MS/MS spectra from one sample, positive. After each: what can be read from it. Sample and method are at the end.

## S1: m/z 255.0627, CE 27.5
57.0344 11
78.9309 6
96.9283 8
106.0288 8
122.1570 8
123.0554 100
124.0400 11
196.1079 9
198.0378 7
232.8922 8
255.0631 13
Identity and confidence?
Small ions: 123.0554 C6H7N2O+. Ranked ion formulas (unconfirmed): C11H7N6O2+ (score 0.09, explains 35%). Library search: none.

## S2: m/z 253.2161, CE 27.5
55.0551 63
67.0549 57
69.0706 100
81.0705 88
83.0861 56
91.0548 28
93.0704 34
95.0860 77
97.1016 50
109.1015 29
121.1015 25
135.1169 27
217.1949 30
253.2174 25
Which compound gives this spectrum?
A weak lead: FA 16:1;O, C16H30O3, [M+H-H2O]+.
Assigned peaks: 55.0551: C4H7+ loss of C12H22O2; 67.0549: C5H7+ loss of C11H22O2; 69.0706: C5H9+ loss of C11H20O2; 81.0705: C6H9+ loss of C10H20O2; 83.0861: C6H11+ loss of C10H18O2; 91.0548: C7H7+ loss of C9H22O2; 93.0704: C7H9+ loss of C9H20O2; 95.0860: C7H11+ loss of C9H18O2; 97.1016: C7H13+ loss of C9H16O2; 109.1015: C8H13+ loss of C8H16O2; 121.1015: C9H13+ loss of C7H16O2; 135.1169: C10H15+ loss of C6H14O2; 217.1949: C16H25+ loss of 2 H2O; 253.2174: C16H29O2+ precursor

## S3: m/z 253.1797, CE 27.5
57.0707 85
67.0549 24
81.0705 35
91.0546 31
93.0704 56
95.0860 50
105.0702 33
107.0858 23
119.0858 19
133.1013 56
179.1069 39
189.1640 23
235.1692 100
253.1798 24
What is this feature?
C15H25O3+; most likely C15H24O3 as [M+H]+. No structure assigned.
Assigned peaks: 57.0707: C4H9+ loss of C11H16O3; 67.0549: C5H7+ loss of C10H18O3; 81.0705: C6H9+ loss of C9H16O3; 91.0546: C7H7+ loss of C8H18O3; 93.0704: C7H9+ loss of C8H16O3; 95.0860: C7H11+ loss of C8H14O3; 105.0702: C8H9+ loss of C7H16O3; 107.0858: C8H11+ loss of C7H14O3; 119.0858: C9H11+ loss of C6H14O3; 133.1013: C10H13+ loss of C5H12O3; 179.1069: C11H15O2+ loss of C4H10O; 189.1640: C14H21+ loss of CH2O2 + H2O; 235.1692: C15H23O2+ loss of H2O; 253.1798: C15H25O3+ precursor

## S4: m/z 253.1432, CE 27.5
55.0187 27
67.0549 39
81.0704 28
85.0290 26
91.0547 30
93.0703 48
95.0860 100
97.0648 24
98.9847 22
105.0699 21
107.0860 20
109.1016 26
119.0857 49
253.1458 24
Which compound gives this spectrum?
Mass differences fit C6H10O4 to 107.0860. Ranked ion formulas (unconfirmed): C14H21O4+ (score 0.89, explains 80%). The first would be C14H20O4 as [M+H]+. If C14H21O4+: main product ions: 119.0857 C9H11+, 109.1016 C8H13+, 107.0860 C8H11+, 105.0699 C8H9+, 97.0648 C6H9O+, 95.0860 C7H11+, 93.0703 C7H9+, 91.0547 C7H7+, 85.0290 C4H5O2+, 81.0704 C6H9+, 67.0549 C5H7+, 55.0187 C3H3O+. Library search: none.

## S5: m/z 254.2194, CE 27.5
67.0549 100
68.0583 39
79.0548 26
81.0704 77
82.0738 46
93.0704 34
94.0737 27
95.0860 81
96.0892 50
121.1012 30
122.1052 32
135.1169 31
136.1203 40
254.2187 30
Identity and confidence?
No confident formula. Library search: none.

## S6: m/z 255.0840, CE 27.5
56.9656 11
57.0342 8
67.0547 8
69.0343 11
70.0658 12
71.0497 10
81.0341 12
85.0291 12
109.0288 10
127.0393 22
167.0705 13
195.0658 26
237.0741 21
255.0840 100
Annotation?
Mass differences fit H2O to 237.0741. Small ions: 127.0393 C6H7O3+, 71.0497 C4H7O+, 67.0547 C5H7+. No confident formula. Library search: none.

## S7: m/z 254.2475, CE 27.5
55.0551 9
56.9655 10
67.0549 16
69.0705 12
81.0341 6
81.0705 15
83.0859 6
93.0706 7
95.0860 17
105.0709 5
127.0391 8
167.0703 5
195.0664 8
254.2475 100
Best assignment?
Tentative composition C16H32NO+.
Assigned peaks: 55.0551: C4H7+ loss of C12H25NO; 67.0549: C5H7+ loss of C11H25NO; 69.0705: C5H9+ loss of C11H23NO; 81.0341: C5H5O+ loss of C11H27N; 81.0705: C6H9+ loss of C10H23NO; 83.0859: C6H11+ loss of C10H21NO; 93.0706: C7H9+ loss of C9H23NO; 95.0860: C7H11+ loss of C9H21NO; 105.0709: C8H9+ loss of C8H23NO; 254.2475: C16H32NO+ precursor

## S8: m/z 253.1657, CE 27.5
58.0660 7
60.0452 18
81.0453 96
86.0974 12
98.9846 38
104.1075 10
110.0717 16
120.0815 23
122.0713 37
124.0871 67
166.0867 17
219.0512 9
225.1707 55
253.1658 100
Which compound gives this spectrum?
Tentative composition C12H21N4O2+.
Assigned peaks: 58.0660: C3H8N+ loss of C9H13N3O2; 60.0452: C2H6NO+ loss of C10H15N3O; 81.0453: C4H5N2+ loss of C8H16N2O2; 86.0974: C5H12N+ loss of C7H9N3O2; 104.1075: C5H14NO+ loss of C7H7N3O; 110.0717: C5H8N3+ loss of C7H13NO2; 120.0815: C8H10N+ loss of C4H11N3O2; 122.0713: C6H8N3+ loss of C6H13NO2; 124.0871: C6H10N3+ loss of C6H11NO2; 166.0867: C9H12NO2+ loss of C3H9N3; 225.1707: C11H21N4O+ loss of CO; 253.1658: C12H21N4O2+ precursor

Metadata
Organism listed for the study: Ginkgo biloba
Acquired on: Q Exactive
Dataset: Reference metabolome of Ginkgo biloba, several tissues, redundant spectra removed
